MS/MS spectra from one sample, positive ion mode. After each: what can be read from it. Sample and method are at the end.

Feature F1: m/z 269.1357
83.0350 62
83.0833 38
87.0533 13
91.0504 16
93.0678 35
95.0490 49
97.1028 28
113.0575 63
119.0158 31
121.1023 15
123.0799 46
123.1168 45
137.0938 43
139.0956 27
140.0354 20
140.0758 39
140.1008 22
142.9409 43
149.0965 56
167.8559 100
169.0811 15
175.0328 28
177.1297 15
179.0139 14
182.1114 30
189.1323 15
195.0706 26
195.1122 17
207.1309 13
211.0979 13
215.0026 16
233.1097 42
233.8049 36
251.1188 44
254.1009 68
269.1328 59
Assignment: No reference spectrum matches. No formula scored well. Neutral losses: C5H8O4 to 137.0938. Fragments with one fitting formula: 123.1168 C9H15+.

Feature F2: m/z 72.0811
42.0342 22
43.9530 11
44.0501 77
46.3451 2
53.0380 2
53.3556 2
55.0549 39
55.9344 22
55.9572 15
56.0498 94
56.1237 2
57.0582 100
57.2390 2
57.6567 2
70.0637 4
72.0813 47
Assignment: Tentative composition C4H10N+. Estimated probability 0.64.
Fragment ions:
  m/z 42.0342 C2H4N+ (loss of C2H6)
  m/z 44.0501 C2H6N+ (loss of C2H4)
  m/z 55.0549 C4H7+ (loss of NH3)
  m/z 56.0498 C3H6N+ (loss of CH4)
  m/z 72.0813 precursor

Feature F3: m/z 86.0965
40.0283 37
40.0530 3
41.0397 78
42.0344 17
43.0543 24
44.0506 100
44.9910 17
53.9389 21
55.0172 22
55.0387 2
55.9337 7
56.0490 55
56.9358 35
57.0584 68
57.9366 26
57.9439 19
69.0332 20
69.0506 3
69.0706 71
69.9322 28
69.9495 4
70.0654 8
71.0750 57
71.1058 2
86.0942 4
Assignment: C5H12N+; most likely C5H11N as [M+H]+. No structure assigned. Estimated probability 0.87.
Structure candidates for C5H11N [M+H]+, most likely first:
  Piperidine, C1CCNCC1 0.13
  Cyclopentylamine, NC1CCCC1 0.05
  3-methylbut-1-en-1-amine, CC(C)C=CN 0.04
  3-methylbut-3-en-2-amine, C=C(C)C(C)N 0.04
  none of these 0.74
Fragment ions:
  m/z 41.0397 C3H5+ (loss of C2H7N)
  m/z 42.0344 C2H4N+ (loss of C3H8)
  m/z 43.0543 C3H7+ (loss of C2H5N)
  m/z 44.0506 C2H6N+ (loss of C3H6)
  m/z 56.0490 C3H6N+ (loss of C2H6)
  m/z 69.0706 C5H9+ (loss of NH3)
  m/z 70.0654 C4H8N+ (loss of CH4)

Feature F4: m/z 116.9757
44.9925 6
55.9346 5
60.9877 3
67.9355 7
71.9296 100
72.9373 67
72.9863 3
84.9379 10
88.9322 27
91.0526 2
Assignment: Reads as inorganic or metal-containing ion. Estimated probability 0.80.

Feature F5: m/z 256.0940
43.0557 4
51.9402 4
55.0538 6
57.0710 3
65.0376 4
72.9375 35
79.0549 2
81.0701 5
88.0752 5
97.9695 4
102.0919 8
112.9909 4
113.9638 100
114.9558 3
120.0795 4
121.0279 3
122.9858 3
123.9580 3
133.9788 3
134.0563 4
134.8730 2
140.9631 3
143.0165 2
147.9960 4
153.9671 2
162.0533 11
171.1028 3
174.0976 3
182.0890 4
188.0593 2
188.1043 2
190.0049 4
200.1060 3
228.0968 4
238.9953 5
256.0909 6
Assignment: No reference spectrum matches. No formula scored well. Fragments with one fitting formula: 102.0919 C5H12NO+, 88.0752 C4H10NO+, 55.0538 C4H7+.

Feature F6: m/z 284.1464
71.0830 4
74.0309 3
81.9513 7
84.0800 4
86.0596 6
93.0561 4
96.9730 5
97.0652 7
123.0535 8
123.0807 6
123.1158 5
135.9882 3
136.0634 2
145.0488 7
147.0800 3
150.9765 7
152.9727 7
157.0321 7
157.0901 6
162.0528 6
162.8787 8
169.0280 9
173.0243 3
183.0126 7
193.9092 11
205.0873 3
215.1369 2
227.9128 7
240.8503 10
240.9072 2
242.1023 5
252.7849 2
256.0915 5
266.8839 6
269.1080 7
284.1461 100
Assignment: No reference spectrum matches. No formula scored well. Fragments with one fitting formula: 97.0652 C6H9O+, 86.0596 C4H8NO+, 84.0800 C5H10N+. Possible markers: 84.0800 (lysine or pipecolate immonium).

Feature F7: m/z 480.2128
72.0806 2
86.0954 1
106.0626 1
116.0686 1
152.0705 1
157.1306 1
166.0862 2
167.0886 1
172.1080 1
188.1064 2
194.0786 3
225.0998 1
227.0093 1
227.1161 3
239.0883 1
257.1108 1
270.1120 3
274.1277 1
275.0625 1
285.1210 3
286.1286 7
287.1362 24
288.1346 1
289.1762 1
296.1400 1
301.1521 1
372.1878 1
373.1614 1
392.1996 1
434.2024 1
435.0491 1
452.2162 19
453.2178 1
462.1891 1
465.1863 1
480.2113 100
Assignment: C26H30N3O6+; most likely C26H29N3O6 as [M+H]+. No structure assigned. Estimated probability 0.86.
Structure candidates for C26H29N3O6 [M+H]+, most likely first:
  C=CC1=C(C)C(=O)NC1=Cc1[nH]c(Cc2[nH]c(C=O)c(C)c2CCC(=O)O)c(CCC(=O)O)c1C 0.33
  C=CC1=C(C)C(=Cc2[nH]c(Cc3[nH]c(C=O)c(C)c3CCC(=O)O)c(CCC(=O)O)c2C)NC1=O 0.20
  none of these 0.47
Fragment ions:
  m/z 72.0806 C4H10N+
  m/z 86.0954 C5H12N+
  m/z 152.0705 C8H10NO2+
  m/z 166.0862 C9H12NO2+
  m/z 172.1080 C7H14N3O2+
  m/z 188.1064 C12H14NO+
  m/z 227.1161 C14H15N2O+
  m/z 257.1108 C11H17N2O5+
  m/z 270.1120 C16H16NO3+
  m/z 285.1210 C16H17N2O3+
  m/z 286.1286 C13H20NO6+
  m/z 301.1521 C17H21N2O3+
  m/z 373.1614 C21H25O6+
  m/z 452.2162 C25H30N3O5+ (loss of CO)
  m/z 480.2113 precursor

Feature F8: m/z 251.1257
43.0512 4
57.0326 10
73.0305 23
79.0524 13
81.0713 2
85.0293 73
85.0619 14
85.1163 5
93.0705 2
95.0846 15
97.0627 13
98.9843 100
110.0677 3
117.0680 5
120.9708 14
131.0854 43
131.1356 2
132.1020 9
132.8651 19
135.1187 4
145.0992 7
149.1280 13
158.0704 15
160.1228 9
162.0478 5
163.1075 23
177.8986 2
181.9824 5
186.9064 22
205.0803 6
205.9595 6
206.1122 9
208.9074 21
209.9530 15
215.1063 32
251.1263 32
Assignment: Tentative composition C12H20NaO4+. The call may need more than this one scan. Estimated probability 0.68.
Fragment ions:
  m/z 57.0326 C3H5O+
  m/z 85.0293 C4H5O2+
  m/z 95.0846 C7H11+
  m/z 97.0627 C4H10NaO+
  m/z 131.0854 C10H11+
  m/z 251.1263 precursor

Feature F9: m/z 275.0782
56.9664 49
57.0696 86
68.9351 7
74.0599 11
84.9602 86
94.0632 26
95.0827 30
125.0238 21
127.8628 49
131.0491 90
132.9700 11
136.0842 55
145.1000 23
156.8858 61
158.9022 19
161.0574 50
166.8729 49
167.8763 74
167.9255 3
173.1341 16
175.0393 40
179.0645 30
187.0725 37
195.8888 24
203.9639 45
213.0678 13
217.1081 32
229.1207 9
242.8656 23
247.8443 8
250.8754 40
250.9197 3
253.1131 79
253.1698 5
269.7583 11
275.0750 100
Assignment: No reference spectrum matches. No formula scored well. Fragments with one fitting formula: 125.0238 C6H5O3+, 74.0599 C3H8NO+, 57.0696 C4H9+.

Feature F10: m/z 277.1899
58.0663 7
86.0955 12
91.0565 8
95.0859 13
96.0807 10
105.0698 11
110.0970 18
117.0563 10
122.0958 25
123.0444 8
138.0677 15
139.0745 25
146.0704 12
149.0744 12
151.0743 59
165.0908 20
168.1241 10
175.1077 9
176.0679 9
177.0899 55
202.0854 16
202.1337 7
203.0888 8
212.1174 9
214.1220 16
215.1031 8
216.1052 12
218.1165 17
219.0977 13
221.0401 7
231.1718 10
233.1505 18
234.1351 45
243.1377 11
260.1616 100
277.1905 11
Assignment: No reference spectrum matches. No formula scored well. Neutral losses: NH3 to 260.1616, C3H9N to 218.1165. Fragments with one fitting formula: 123.0444 C7H7O2+, 122.0958 C8H12N+, 110.0970 C7H12N+, 105.0698 C8H9+, 96.0807 C6H10N+, 95.0859 C7H11+, 86.0955 C5H12N+.

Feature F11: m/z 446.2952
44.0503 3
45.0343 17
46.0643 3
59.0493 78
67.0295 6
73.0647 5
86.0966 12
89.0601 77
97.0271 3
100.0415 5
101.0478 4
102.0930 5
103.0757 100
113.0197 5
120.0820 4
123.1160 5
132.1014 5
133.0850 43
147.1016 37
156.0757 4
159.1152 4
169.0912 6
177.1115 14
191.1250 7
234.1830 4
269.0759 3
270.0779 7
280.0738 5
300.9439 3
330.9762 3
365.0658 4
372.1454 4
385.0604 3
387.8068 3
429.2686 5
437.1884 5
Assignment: Likely nonaethylene glycol monomethyl ether, COCCOCCOCCOCCOCCOCCOCCOCCOCCO (C19H40O10, [M+NH4]+). Estimated probability 0.72.
Structure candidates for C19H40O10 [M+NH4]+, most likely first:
  nonaethylene glycol monomethyl ether, COCCOCCOCCOCCOCCOCCOCCOCCOCCO 0.72
  none of these 0.28
Fragment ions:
  m/z 45.0343 C2H5O+
  m/z 59.0493 C3H7O+
  m/z 73.0647 C4H9O+
  m/z 89.0601 C4H9O2+
  m/z 103.0757 C5H11O2+ (*CCOCCOC)
  m/z 123.1160 C9H15+
  m/z 133.0850 C6H13O3+
  m/z 147.1016 C7H15O3+ (*CCOCCOCCOC)
  m/z 177.1115 C8H17O4+
  m/z 234.1830 C15H24NO+
  m/z 429.2686 C19H41O10+ (loss of NH3)

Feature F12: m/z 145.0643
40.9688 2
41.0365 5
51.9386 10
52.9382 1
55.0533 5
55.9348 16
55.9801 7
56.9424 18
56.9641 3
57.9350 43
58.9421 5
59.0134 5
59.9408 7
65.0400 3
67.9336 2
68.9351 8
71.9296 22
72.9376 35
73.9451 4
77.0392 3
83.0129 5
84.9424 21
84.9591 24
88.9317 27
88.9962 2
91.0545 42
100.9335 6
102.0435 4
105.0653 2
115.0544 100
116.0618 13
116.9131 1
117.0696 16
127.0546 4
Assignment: C10H9O+; most likely C10H8O as [M+H]+. No structure assigned. Some main peaks are unassigned, so the spectrum may be mixed.

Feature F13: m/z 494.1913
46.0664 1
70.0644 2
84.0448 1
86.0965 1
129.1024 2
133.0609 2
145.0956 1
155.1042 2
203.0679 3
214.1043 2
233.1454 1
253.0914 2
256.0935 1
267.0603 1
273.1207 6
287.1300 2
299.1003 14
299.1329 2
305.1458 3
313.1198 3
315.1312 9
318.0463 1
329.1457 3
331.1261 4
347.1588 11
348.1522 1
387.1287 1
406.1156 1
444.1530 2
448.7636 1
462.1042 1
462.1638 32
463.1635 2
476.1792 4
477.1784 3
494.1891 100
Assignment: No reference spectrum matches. Tentative formulas, best first: C26H28N3O7+ (92% of fragment height). Neutral losses: H2O to 476.1792, CH4O to 462.1638. Fragments with one fitting formula: 70.0644 C4H8N+.

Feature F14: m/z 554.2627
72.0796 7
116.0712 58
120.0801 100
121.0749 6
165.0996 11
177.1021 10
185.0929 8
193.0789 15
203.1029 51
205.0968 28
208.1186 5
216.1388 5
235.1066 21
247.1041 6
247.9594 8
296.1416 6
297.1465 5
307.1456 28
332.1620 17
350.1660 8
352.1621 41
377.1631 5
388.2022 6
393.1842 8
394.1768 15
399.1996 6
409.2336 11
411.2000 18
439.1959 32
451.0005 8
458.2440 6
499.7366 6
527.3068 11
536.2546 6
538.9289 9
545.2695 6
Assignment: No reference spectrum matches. No formula scored well. Fragments with one fitting formula: 120.0801 C8H10N+, 116.0712 C5H10NO2+, 72.0796 C4H10N+. Possible markers: 120.0801 (phenylalanine immonium).

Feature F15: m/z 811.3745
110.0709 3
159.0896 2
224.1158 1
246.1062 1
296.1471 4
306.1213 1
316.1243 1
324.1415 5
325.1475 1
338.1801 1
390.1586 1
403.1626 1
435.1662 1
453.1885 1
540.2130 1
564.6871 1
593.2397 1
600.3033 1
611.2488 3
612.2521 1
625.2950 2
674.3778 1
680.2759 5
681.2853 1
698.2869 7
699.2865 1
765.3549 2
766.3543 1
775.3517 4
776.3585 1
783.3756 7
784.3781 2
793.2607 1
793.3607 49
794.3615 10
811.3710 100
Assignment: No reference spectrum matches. No formula scored well. Neutral losses: H2O to 793.3607, CO to 783.3756.

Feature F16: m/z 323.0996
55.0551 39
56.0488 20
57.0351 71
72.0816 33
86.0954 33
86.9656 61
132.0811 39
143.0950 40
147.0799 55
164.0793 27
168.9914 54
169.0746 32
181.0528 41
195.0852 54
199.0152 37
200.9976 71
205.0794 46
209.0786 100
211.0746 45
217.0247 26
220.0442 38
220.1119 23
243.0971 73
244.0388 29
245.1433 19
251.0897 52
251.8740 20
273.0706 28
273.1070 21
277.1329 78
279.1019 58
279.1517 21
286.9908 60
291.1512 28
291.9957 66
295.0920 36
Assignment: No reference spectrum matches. No formula scored well. Fragments with one fitting formula: 132.0811 C9H10N+, 86.0954 C5H12N+, 72.0816 C4H10N+, 56.0488 C3H6N+, 55.0551 C4H7+. Possible markers: 86.0954 (leucine or isoleucine immonium).

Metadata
Organism or sample type: Homo sapiens
Instrument: 6545 Q-TOF LC/MS
Project: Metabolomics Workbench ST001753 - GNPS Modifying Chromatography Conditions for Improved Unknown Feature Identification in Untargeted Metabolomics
Tags: GNPS
MassIVE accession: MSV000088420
